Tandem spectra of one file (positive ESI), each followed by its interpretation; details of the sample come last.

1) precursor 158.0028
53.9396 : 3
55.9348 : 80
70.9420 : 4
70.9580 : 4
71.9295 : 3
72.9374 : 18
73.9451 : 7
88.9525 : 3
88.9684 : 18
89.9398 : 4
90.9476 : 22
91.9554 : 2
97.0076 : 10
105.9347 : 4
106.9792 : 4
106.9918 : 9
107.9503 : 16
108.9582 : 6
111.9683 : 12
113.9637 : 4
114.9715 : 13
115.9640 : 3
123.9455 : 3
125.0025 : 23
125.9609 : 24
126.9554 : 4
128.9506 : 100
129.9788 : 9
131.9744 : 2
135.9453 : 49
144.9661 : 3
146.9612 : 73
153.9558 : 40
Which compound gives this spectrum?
Likely inorganic or metal-containing ion. (p = 0.80). It comes off at 748 s.

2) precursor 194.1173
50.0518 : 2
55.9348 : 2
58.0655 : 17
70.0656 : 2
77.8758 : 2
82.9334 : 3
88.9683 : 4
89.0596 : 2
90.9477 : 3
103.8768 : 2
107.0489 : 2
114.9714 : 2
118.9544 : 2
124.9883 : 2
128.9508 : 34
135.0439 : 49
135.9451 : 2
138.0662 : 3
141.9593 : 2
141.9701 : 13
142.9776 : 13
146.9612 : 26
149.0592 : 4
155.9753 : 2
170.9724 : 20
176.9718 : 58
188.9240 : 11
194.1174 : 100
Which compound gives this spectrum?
Composition C11H16NO2+; not identified further. This scan alone may not settle the call. Much of the strong signal is not assigned to this ion. It comes off at 749 s.

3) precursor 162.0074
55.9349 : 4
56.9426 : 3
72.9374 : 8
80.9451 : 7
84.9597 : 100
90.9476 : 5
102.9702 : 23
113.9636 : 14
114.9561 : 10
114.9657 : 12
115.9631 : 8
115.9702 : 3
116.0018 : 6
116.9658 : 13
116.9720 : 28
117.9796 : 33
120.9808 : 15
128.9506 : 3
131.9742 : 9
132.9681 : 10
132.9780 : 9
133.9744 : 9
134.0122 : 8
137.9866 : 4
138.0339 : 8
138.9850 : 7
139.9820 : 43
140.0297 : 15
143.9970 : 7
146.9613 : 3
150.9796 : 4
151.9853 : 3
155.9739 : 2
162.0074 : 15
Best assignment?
Likely inorganic or metal-containing ion. (p = 0.80). It comes off at 749 s.

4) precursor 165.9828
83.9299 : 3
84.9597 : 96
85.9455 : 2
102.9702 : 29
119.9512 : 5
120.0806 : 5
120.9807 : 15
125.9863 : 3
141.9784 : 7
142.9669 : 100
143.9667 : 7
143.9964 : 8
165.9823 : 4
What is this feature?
Likely inorganic or metal-containing ion. (p = 0.80). It comes off at 750 s.

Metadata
Species: Homo sapiens
Instrument: Q Exactive
Extract: 80% methanol
Time: 12:00 h
Material: saliva
Dataset: SEED - Saliva Dataset
Keywords: saliva, human, SEED
Repository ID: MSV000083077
